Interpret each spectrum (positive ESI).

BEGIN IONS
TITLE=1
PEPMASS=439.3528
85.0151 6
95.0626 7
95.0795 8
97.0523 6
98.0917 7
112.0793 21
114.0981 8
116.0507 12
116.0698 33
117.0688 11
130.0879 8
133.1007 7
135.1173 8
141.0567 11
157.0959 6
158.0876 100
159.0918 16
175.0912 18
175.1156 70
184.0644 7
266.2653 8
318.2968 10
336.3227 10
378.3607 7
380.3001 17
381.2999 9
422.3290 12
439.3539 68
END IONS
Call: Fragments with one fitting formula: 135.1173 C10H15+, 133.1007 C10H13+, 116.0698 C5H10NO2+. Formula: undetermined. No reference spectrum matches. Observed at 440 s.

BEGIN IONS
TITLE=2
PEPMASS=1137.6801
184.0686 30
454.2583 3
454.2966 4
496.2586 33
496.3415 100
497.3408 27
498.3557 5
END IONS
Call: Tentative composition C60H101N2O14P2+. The selected precursor is its M+2 isotope peak. Observed at 394 s.

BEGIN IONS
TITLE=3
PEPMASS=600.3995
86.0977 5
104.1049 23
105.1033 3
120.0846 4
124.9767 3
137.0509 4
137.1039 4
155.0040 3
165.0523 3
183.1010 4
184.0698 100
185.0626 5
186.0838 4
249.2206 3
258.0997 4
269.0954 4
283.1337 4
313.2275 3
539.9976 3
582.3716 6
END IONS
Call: Tentative composition C32H59NO7P+. A better scan would help confirm this. Observed at 449 s.

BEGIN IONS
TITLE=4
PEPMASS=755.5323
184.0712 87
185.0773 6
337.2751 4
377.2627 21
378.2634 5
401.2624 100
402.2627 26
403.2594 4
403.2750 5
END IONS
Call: Formula candidates: C41H76N2O8P+ 0.14. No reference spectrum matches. Observed at 464 s.

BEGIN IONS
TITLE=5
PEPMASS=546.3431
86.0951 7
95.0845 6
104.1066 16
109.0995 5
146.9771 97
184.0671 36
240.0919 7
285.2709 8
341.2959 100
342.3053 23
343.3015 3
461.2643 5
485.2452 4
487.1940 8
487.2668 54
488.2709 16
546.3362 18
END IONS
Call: Neutral losses: C3H9N to 487.2668. Fragments with one fitting formula: 104.1066 C5H14NO+, 86.0951 C5H12N+. Possible markers: 104.1066 (choline). Formula: undetermined. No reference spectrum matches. Observed at 437 s.

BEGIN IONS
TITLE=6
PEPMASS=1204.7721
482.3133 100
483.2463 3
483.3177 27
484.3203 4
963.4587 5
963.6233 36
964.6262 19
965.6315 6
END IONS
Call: A weak lead: PC 21:1;O, C29H56NO9P, [2M+NH4]+. This ion alone may not settle the call. Observed at 435 s.

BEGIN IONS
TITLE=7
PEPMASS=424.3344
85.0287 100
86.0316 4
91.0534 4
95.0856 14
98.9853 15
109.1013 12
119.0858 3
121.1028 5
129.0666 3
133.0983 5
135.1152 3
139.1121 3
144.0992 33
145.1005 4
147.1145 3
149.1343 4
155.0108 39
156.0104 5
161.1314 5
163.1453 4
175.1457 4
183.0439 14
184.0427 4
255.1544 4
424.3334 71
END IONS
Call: Fragments with one fitting formula: 109.1013 C8H13+, 95.0856 C7H11+, 85.0287 C4H5O2+. Formula: undetermined. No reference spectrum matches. Observed at 451 s.

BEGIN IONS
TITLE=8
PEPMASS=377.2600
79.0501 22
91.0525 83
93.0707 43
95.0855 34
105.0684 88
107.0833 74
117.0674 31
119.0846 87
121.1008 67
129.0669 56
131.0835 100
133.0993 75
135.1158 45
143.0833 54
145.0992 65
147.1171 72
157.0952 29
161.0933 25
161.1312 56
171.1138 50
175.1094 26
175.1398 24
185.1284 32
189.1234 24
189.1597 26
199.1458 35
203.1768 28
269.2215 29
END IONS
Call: Fragments with one fitting formula: 147.1171 C11H15+, 121.1008 C9H13+, 95.0855 C7H11+, 93.0707 C7H9+. Formula: undetermined. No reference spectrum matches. Observed at 463 s.

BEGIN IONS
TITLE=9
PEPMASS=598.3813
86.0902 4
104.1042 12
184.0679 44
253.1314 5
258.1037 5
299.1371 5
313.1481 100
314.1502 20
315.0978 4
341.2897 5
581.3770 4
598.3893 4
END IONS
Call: Tentative composition C32H57NO7P+. Observed at 432 s.

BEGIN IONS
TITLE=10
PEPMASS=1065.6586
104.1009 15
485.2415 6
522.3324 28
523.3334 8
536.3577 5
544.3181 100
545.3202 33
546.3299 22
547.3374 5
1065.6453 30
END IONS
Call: Formula: undetermined. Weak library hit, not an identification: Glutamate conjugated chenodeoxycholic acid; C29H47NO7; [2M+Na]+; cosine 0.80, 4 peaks. Observed at 410 s.

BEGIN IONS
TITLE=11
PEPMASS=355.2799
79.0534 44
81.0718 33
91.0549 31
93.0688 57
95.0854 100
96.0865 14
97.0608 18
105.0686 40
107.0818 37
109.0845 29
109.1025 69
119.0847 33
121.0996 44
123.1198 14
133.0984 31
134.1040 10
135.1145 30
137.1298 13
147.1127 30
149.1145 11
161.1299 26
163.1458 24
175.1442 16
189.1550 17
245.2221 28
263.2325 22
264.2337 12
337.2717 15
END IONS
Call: Fragments with one fitting formula: 95.0854 C7H11+, 91.0549 C7H7+. Possible markers: 91.0549 (benzyl or tropylium). Formula: undetermined. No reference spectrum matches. Observed at 462 s.

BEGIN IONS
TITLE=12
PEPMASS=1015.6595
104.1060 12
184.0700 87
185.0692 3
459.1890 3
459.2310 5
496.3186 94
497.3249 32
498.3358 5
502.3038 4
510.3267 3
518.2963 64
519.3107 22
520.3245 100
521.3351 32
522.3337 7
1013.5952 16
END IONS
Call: Tentative composition C48H100N2NaO14P2+. The selected precursor is its M+2 isotope peak. Observed at 394 s.

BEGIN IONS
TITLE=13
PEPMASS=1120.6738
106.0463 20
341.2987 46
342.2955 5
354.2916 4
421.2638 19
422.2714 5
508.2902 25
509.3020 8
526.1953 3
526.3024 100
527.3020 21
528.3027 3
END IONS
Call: Composition C52H104N3O18P2+; not identified further. This ion alone may not settle the call. Much of the strong signal is not assigned to this ion. Observed at 429 s.

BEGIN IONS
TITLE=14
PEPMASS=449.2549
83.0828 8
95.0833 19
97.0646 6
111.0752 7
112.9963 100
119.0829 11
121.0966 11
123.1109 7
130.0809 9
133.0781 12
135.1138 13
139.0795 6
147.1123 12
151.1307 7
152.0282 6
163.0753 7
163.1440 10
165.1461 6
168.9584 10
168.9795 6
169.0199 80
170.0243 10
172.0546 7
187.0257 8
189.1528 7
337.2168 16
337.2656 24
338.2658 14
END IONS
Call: Fragments with one fitting formula: 121.0966 C4H13N2O2+. Formula: undetermined. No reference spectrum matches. Observed at 416 s.

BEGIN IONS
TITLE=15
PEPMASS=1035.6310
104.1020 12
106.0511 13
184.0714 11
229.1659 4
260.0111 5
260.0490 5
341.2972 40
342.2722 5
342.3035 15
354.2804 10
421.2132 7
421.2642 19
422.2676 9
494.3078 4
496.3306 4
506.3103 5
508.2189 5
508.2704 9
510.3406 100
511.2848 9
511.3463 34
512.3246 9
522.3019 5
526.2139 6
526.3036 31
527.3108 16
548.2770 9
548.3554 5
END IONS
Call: A weak lead: LPC 18:3, C26H48NO7P, [2M+H]+. This ion alone may not settle the call. Observed at 423 s.
Annotated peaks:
  106.0511 C6H6N2+•
  184.0714 C9H12O4+•
  260.0111 C12H7NO4P+

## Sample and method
Organism or sample type: Mus musculus
Acquired on: maXis
Method: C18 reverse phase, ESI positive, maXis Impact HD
Health: healthy
Treatment: gavage of Taurocholic acid
Extract: methanol-water (7:3)
Background: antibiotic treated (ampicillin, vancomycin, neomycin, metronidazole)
Material: jejunum
Project: Antibiotic Mice All Tissue
Tags: Antibiotics, Bile Acids, Mice tissue
